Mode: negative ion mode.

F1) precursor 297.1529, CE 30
# top [>60%]
297.1530 [precursor]
# mid [5-25%]
183.0119 [C8H7O3S-]
# low [<5%]
124.8679,163.0430 [C6H11O3S-],241.2794
Interpretation: C16H25O3S-; most likely C16H26O3S as [M-H]-. No structure assigned. tR 1284 s.
Structure candidates for C16H26O3S [M-H]-, most likely first: 4-decan-3-ylbenzenesulfonic acid, CCCCCCCC(CC)c1ccc(S(=O)(=O)O)cc1 0.06; 4-decylbenzenesulfonic acid, CCCCCCCCCCc1ccc(S(=O)(=O)O)cc1 0.04; none of these 0.90

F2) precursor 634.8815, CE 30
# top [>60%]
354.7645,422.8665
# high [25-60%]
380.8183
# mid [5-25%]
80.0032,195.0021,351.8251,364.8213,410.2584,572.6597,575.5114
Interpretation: Reads as inorganic or metal-containing ion. tR 1281 s.

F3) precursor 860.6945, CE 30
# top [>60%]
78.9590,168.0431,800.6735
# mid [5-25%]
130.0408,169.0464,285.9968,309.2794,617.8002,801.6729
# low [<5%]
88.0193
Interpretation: Likely the lipid SM 42:1;O2 (C47H95N2O6P, [M+HCOO]-). The selected precursor is its M+1 isotope peak. tR 1289 s.

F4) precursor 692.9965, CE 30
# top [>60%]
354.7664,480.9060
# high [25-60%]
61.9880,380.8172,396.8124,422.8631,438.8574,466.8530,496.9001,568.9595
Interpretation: Reads as inorganic or metal-containing ion. tR 1279 s.

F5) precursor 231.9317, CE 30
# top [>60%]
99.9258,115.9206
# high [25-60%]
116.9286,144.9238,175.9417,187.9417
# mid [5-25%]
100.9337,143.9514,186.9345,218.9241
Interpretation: Reads as inorganic or metal-containing ion. tR 1280 s.

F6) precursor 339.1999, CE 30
# top [>60%]
339.1998 [precursor]
# mid [5-25%]
183.0119 [C8H7O3S-]
# low [<5%]
81.0880,177.8349,221.1890,246.0153,306.7137,327.8810
Interpretation: Ion formula probably C19H31O3S-. tR 1290 s.
Structure candidates for C19H32O3S [M-H]-, most likely first: 4-tridecan-3-ylbenzenesulfonic acid, CCCCCCCCCCC(CC)c1ccc(S(=O)(=O)O)cc1 0.11; none of these 0.89

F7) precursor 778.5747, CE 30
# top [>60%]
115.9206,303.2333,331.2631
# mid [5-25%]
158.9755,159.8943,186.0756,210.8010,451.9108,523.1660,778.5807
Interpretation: Composition C45H81NO7P-; not identified further. A better scan would help confirm this. tR 1289 s.

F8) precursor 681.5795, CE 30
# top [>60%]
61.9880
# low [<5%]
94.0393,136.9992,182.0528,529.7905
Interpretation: Tentative formulas, best first: C40H77N2O6- (75% of fragment height). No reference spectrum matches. tR 1285 s.

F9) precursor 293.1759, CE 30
# top [>60%]
221.1547 [C14H21O2-],236.1055 [C13H16O4-•]
# high [25-60%]
220.1470 [C14H20O2-•]
# mid [5-25%]
192.1155,193.1599 [C13H21O-],293.1771 [precursor]
# low [<5%]
71.0136 [C3H3O2-],96.9598,136.0891,249.1863
Interpretation: Likely CC(C)(C)C1=CC(O)(CCC(=O)O)C=C(C(C)(C)C)C1=O or a close isomer (C17H26O4, [M-H]-). Likely class: Prenol lipids. tR 1283 s.
Structure candidates for C17H26O4 [M-H]-, most likely first: CC(C)(C)C1=CC(O)(CCC(=O)O)C=C(C(C)(C)C)C1=O 0.46; none of these 0.54

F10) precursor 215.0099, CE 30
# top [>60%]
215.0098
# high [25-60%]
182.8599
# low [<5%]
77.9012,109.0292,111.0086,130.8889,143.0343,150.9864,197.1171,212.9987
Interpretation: Reads as inorganic or metal-containing ion. tR 1286 s.

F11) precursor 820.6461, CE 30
# top [>60%]
255.2328 [C16H31O2-]
# high [25-60%]
760.6210 [C43H87NO7P-]
# low [<5%]
78.9588,255.2592,283.2644 [C18H35O2-],311.2967,422.3642,522.3902,631.8998,731.3037
Interpretation: A weak lead: PC O-36:0, C44H90NO7P, [M+HCOO]-. tR 1281 s.

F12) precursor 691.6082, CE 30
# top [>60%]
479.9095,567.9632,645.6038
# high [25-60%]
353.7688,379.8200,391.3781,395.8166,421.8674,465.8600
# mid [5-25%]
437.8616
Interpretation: Composition C43H80NO5-; not identified further. The selected precursor is its M+1 isotope peak. The spectrum may be mixed. tR 1289 s.

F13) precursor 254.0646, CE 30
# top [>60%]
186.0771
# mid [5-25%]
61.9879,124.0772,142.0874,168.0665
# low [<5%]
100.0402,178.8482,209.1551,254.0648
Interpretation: Formula: undetermined. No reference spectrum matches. tR 1284 s.

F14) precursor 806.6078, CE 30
# top [>60%]
331.2643 [C22H35O2-]
# mid [5-25%]
78.9589 [O3P-],140.0110 [C2H7NO4P-],359.2960 [C24H39O2-],492.3459 [C25H51NO6P-],806.6069 [precursor]
# low [<5%]
196.0375,331.3052,332.2669,474.3358
Interpretation: A weak lead: PE O-42:5, C47H86NO7P, [M-H]-. tR 1281 s.

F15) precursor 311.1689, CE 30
# top [>60%]
311.1688 [precursor]
# mid [5-25%]
183.0119 [C8H7O3S-]
# low [<5%]
111.9857,174.9561,227.1525
Interpretation: C17H27O3S-; most likely C17H28O3S as [M-H]-. No structure assigned. A better scan would help confirm this. tR 1289 s.
Structure candidates for C17H28O3S [M-H]-, most likely first: 4-undecan-3-ylbenzenesulfonic acid, CCCCCCCCC(CC)c1ccc(S(=O)(=O)O)cc1 0.16; C11-LAS, CCCCCCC(CCCC)c1ccc(S(=O)(=O)O)cc1 0.07; 4-undecylbenzenesulfonic acid, CCCCCCCCCCCc1ccc(S(=O)(=O)O)cc1 0.03; none of these 0.74

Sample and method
Instrument: Thermo Q Exactive Orbitrap
This injection: run type: pooled QC; method: negative mode; material: Heart; genotype: WT; chromatography: Reversed phase; Imtakt Cadenza CD-C18 (150 x 2.1mm, 3um); sample source: Heart
Title: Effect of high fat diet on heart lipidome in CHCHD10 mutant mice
